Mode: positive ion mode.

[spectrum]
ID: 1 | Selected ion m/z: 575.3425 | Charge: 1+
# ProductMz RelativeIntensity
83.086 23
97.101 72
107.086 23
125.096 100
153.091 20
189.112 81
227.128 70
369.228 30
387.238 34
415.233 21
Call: Ion formula probably C29H51O11+. Elutes at 5.1 min.
Peak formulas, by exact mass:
  83.086 = C6H11+
  97.101 = C7H13+
  107.086 = C8H11+
  125.096 = C8H13O+
  153.091 = C9H13O2+
  189.112 = C9H17O4+
  227.128 = C12H19O4+
  369.228 = C20H33O6+
  387.238 = C20H35O7+
  415.233 = C21H35O8+

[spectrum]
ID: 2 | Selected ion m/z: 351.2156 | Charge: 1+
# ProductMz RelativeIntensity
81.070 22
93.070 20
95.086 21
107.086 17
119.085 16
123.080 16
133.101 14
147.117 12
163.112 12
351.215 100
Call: Ion formula probably C18H32NaO5+. Confidence 0.58. Elutes at 4.9 min.
Peak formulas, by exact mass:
  81.070 = C6H9+
  93.070 = C7H9+
  95.086 = C7H11+
  107.086 = C8H11+
  119.085 = C9H11+
  133.101 = C10H13+
  147.117 = C11H15+
  163.112 = C11H15O+
  351.215 = precursor

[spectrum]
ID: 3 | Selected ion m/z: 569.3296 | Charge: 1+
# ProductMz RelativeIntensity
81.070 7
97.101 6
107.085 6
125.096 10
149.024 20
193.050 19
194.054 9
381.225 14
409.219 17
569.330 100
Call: Ion formula probably C28H50NaO10+. Elutes at 5.0 min.
Peak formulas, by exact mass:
  81.070 = C6H9+
  97.101 = C7H13+
  107.085 = C8H11+
  125.096 = C8H13O+
  149.024 = C8H5O3+
  193.050 = C10H9O4+
  381.225 = C19H34NaO6+
  409.219 = C20H34NaO7+
  569.330 = precursor

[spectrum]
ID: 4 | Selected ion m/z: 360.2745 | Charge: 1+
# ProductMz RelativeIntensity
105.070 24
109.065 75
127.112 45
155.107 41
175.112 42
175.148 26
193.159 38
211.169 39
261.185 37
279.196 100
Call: Ion formula probably C19H38NO5+. This ion alone may not settle the call. Confidence 0.60. Elutes at 4.9 min.
Peak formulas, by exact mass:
  105.070 = C8H9+
  109.065 = C7H9O+
  127.112 = C8H15O+
  155.107 = C9H15O2+
  175.112 = C12H15O+
  175.148 = C13H19+
  193.159 = C13H21O+
  211.169 = C13H23O2+
  261.185 = C17H25O2+ loss of C2H13NO3
  279.196 = C17H27O3+ loss of C2H11NO2

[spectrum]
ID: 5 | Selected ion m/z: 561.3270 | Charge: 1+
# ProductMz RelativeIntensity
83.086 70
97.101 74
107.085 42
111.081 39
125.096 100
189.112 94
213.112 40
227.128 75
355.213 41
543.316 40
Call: Ion formula probably C28H49O11+. Elutes at 5.0 min.
Peak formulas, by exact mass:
  83.086 = C6H11+
  97.101 = C7H13+
  107.085 = C8H11+
  111.081 = C7H11O+
  125.096 = C8H13O+
  189.112 = C9H17O4+
  213.112 = C11H17O4+
  227.128 = C12H19O4+
  355.213 = C19H31O6+
  543.316 = C28H47O10+ loss of H2O

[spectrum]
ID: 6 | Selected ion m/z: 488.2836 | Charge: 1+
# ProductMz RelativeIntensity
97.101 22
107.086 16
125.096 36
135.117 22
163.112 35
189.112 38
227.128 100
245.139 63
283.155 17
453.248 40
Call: Low-mass fragments fit 163.112 C11H15O+, 135.117 C10H15+, 125.096 C8H13O+, 107.086 C8H11+, 97.101 C7H13+. Candidate ion formulas, none certain: C24H42NO9+ (100% of fragment height). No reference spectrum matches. Elutes at 4.7 min.

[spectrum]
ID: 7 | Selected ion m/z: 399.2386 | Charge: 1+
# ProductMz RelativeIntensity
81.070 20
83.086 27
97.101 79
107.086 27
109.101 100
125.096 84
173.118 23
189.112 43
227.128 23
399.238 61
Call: Likely formula C21H34O7 ([M+H]+, ion C21H35O7+). Confidence 0.74. Elutes at 4.6 min.
Peak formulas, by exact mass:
  81.070 = C6H9+
  83.086 = C6H11+
  97.101 = C7H13+
  107.086 = C8H11+
  109.101 = C8H13+
  125.096 = C8H13O+
  173.118 = C9H17O3+
  189.112 = C9H17O4+
  227.128 = C12H19O4+
  399.238 = precursor

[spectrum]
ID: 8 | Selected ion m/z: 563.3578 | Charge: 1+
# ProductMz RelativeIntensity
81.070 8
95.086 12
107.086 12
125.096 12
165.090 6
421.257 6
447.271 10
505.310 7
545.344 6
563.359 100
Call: Ion formula probably C32H51O8+. Confidence 0.80. Elutes at 5.1 min.
Peak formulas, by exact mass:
  81.070 = C6H9+
  95.086 = C7H11+
  107.086 = C8H11+
  125.096 = C8H13O+
  421.257 = C24H37O6+
  563.359 = precursor

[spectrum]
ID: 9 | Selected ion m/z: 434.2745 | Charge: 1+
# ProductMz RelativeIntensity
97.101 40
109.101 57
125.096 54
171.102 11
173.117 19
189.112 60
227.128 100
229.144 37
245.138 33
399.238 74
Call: Likely formula C21H36O8 ([M+NH4]+, ion C21H40NO8+). Confidence 0.98. Elutes at 4.7 min.
Peak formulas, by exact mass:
  97.101 = C7H13+
  109.101 = C8H13+
  125.096 = C8H13O+
  171.102 = C9H15O3+
  173.117 = C9H17O3+
  189.112 = C9H17O4+
  227.128 = C12H19O4+
  229.144 = C12H21O4+
  245.138 = C12H21O5+
  399.238 = C21H35O7+ loss of H2O + NH3

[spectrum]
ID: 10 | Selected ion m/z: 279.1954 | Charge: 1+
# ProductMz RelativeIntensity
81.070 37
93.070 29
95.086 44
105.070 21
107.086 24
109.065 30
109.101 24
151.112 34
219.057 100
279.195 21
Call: The ion is C17H27O3+. Confidence 1.00. Elutes at 4.5 min.
Peak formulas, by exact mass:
  81.070 = C6H9+
  93.070 = C7H9+
  95.086 = C7H11+
  105.070 = C8H9+
  107.086 = C8H11+
  109.065 = C7H9O+
  109.101 = C8H13+
  151.112 = C10H15O+
  279.195 = precursor

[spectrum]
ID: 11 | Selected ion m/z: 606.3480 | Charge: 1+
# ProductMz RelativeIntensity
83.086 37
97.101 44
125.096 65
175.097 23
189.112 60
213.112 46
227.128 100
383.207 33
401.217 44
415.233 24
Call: Ion formula probably C29H52NO12+. Elutes at 5.0 min.
Peak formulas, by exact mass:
  83.086 = C6H11+
  97.101 = C7H13+
  125.096 = C8H13O+
  175.097 = C8H15O4+
  189.112 = C9H17O4+
  213.112 = C11H17O4+
  227.128 = C12H19O4+
  383.207 = C20H31O7+
  401.217 = C20H33O8+
  415.233 = C21H35O8+

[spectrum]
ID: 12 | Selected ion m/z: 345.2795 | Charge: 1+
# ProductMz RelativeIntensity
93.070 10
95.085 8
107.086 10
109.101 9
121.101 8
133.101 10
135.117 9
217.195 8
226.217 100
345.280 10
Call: The ion is C23H37O2+. Some main peaks are unassigned, so the spectrum may be mixed. Elutes at 4.5 min.

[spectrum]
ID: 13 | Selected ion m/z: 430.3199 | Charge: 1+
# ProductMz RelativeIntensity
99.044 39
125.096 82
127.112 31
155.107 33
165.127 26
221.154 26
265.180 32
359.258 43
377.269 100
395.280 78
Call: Low-mass fragments fit 165.127 C11H17O+, 155.107 C9H15O2+, 125.096 C8H13O+, 99.044 C5H7O2+. No formula scored well. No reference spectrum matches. Elutes at 4.5 min.

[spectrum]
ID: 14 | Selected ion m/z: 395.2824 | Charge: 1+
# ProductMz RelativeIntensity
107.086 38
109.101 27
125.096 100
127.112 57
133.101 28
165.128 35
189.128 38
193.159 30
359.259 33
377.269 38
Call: Low-mass fragments fit 165.128 C11H17O+, 133.101 C10H13+, 127.112 C8H15O+, 125.096 C8H13O+, 109.101 C8H13+, 107.086 C8H11+. Candidate ion formulas, none certain: C20H43O5S+ (85% of fragment height); C22H40N2O2P+ (89% of fragment height). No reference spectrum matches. Elutes at 4.5 min.

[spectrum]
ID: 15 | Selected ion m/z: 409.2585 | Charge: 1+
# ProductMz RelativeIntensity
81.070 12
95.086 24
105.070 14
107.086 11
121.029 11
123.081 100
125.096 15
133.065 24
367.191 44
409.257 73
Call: Likely formula C23H36O6 ([M+H]+, ion C23H37O6+). Confidence 0.80. Elutes at 4.8 min.
Peak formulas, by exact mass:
  81.070 = C6H9+
  95.086 = C7H11+
  105.070 = C8H9+
  107.086 = C8H11+
  121.029 = C7H5O2+
  125.096 = C8H13O+
  133.065 = C9H9O+
  409.257 = precursor

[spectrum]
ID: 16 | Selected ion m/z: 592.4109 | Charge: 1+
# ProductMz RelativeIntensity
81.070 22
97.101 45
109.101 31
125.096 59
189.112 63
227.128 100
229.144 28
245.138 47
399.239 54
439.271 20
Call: Low-mass fragments fit 125.096 C8H13O+, 109.101 C8H13+, 97.101 C7H13+, 81.070 C6H9+. No formula scored well. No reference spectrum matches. Elutes at 4.8 min.

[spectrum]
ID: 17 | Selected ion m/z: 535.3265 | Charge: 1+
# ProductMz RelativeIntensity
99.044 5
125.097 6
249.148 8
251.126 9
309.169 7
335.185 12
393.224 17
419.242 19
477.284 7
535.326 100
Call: Ion formula probably C30H47O8+. This scan alone may not settle the call. Confidence 0.82. Elutes at 4.7 min.
Ranked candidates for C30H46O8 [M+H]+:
  Cucurbitacin H, CC1(C)C(=O)C(O)CC2C1=CCC1C2(C)C(=O)CC2(C)C(C(C)(O)C(=O)CC(O)C(C)(C)O)C(O)CC12C, p=0.10
  CC(C)(O)C(O)CC(=O)C(C)(O)C1C(O)CC2(C)C3CC=C4C(CC(=O)C(O)C4(C)C)C3(C)C(=O)CC12C, p=0.08
  something else, p=0.82
Peak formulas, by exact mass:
  99.044 = C5H7O2+
  125.097 = C8H13O+
  249.148 = C15H21O3+
  309.169 = C17H25O5+
  335.185 = C19H27O5+
  419.242 = C24H35O6+
  477.284 = C27H41O7+ loss of C3H6O
  535.326 = precursor

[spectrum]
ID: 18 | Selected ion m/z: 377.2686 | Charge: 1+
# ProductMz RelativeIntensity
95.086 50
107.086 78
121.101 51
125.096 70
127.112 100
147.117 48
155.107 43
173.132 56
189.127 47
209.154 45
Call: Ion formula probably C23H37O4+. This scan alone may not settle the call. Confidence 0.78. Elutes at 4.8 min.
Peak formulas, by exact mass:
  95.086 = C7H11+
  107.086 = C8H11+
  121.101 = C9H13+
  125.096 = C8H13O+
  127.112 = C8H15O+
  147.117 = C11H15+
  155.107 = C9H15O2+
  173.132 = C13H17+
  189.127 = C13H17O+
  209.154 = C13H21O2+

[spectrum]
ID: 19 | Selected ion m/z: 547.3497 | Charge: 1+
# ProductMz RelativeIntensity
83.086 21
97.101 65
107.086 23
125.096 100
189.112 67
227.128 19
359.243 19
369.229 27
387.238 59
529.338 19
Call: Likely formula C28H50O10 ([M+H]+, ion C28H51O10+). Confidence 0.84. Elutes at 5.0 min.
Peak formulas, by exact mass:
  83.086 = C6H11+
  97.101 = C7H13+
  107.086 = C8H11+
  125.096 = C8H13O+
  189.112 = C9H17O4+
  227.128 = C12H19O4+
  359.243 = C19H35O6+
  369.229 = C20H33O6+
  387.238 = C20H35O7+
  529.338 = C28H49O9+ loss of H2O

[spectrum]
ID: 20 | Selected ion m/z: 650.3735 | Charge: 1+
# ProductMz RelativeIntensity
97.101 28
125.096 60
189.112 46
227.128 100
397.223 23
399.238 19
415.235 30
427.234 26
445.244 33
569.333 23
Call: Ion formula probably C31H56NO13+. Elutes at 5.0 min.
Peak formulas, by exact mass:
  97.101 = C7H13+
  125.096 = C8H13O+
  189.112 = C9H17O4+
  227.128 = C12H19O4+
  397.223 = C21H33O7+
  399.238 = C21H35O7+
  427.234 = C22H35O8+
  445.244 = C22H37O9+
  569.333 = C30H49O10+ loss of CH7NO3

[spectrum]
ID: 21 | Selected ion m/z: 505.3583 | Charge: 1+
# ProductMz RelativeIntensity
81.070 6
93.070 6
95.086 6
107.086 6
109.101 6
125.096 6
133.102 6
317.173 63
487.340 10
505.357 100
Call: Low-mass fragments fit 133.102 C10H13+, 109.101 C8H13+, 107.086 C8H11+, 95.086 C7H11+, 93.070 C7H9+, 81.070 C6H9+. No formula scored well. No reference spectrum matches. Elutes at 5.1 min.

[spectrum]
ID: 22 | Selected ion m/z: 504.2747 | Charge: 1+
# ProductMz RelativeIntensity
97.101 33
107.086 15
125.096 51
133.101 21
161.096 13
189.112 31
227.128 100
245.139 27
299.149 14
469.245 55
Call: Low-mass fragments fit 133.101 C10H13+, 125.096 C8H13O+, 107.086 C8H11+, 97.101 C7H13+. No formula scored well. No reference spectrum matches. Elutes at 4.6 min.

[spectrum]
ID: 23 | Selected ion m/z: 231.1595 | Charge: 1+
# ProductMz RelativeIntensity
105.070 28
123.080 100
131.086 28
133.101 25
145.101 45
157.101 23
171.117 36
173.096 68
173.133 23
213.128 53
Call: Likely formula C12H22O4 ([M+H]+, ion C12H23O4+). This scan alone may not settle the call. Confidence 0.87. Elutes at 4.7 min.
Peak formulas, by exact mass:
  105.070 = C8H9+
  131.086 = C10H11+
  133.101 = C10H13+ loss of C2H10O4
  145.101 = C11H13+ loss of CH10O4

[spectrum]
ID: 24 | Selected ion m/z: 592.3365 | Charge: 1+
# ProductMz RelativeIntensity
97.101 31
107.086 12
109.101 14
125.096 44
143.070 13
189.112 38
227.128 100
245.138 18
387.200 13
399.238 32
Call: Ion formula probably C28H50NO12+. Elutes at 4.9 min.
Peak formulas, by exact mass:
  97.101 = C7H13+
  107.086 = C8H11+
  109.101 = C8H13+
  125.096 = C8H13O+
  143.070 = C7H11O3+
  189.112 = C9H17O4+
  227.128 = C12H19O4+
  245.138 = C12H21O5+
  387.200 = C19H31O8+
  399.238 = C21H35O7+

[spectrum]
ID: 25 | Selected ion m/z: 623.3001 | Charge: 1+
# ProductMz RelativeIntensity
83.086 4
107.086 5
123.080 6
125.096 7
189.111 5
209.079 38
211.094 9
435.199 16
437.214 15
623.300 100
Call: Low-mass fragments fit 125.096 C8H13O+, 107.086 C8H11+, 83.086 C6H11+. No formula scored well. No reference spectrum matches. Elutes at 5.1 min.

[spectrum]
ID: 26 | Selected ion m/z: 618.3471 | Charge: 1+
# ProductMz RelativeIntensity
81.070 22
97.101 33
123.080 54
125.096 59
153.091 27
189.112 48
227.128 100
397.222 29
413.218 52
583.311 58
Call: Neutral losses: H2O + NH3 to 583.311. Low-mass fragments fit 125.096 C8H13O+, 97.101 C7H13+, 81.070 C6H9+. Candidate ion formulas, none certain: C30H52NO12+ (100% of fragment height). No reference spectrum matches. Elutes at 5.1 min.

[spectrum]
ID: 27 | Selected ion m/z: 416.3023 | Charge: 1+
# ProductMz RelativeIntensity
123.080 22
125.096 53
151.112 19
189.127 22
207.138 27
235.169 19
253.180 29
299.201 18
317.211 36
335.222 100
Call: Low-mass fragments fit 151.112 C10H15O+, 125.096 C8H13O+. Candidate ion formulas, none certain: C22H42NO6+ (95% of fragment height). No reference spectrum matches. Elutes at 4.8 min.

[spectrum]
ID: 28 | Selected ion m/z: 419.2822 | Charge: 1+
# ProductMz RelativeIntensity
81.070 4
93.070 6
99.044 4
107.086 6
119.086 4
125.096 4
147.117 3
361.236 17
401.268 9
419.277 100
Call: Low-mass fragments fit 147.117 C11H15+, 125.096 C8H13O+, 119.086 C9H11+, 107.086 C8H11+, 99.044 C5H7O2+, 93.070 C7H9+, 81.070 C6H9+. No formula scored well. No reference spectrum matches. Elutes at 4.6 min.

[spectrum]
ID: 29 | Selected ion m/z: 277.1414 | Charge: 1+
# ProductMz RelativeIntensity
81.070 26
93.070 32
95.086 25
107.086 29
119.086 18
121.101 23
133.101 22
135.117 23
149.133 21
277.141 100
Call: Likely formula C14H22O4 ([M+Na]+, ion C14H22NaO4+). Confidence 0.81. Elutes at 5.0 min.
Peak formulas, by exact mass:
  81.070 = C6H9+
  93.070 = C7H9+
  95.086 = C7H11+
  107.086 = C8H11+
  119.086 = C9H11+
  121.101 = C9H13+
  133.101 = C10H13+
  135.117 = C10H15+
  149.133 = C11H17+
  277.141 = precursor

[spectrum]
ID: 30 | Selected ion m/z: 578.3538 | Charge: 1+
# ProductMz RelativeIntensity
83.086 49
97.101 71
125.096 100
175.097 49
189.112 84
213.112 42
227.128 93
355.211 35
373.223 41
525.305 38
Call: Ion formula probably C28H52NO11+. Elutes at 4.9 min.
Peak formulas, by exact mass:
  83.086 = C6H11+
  97.101 = C7H13+
  125.096 = C8H13O+
  175.097 = C8H15O4+
  189.112 = C9H17O4+
  213.112 = C11H17O4+
  227.128 = C12H19O4+
  355.211 = C19H31O6+
  373.223 = C19H33O7+
  525.305 = C28H45O9+ loss of 2 H2O + NH3

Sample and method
Study organism: Homo sapiens
Mass spectrometer: Q Exactive
Run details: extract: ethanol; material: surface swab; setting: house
Project: Homechem LCMS data
Repository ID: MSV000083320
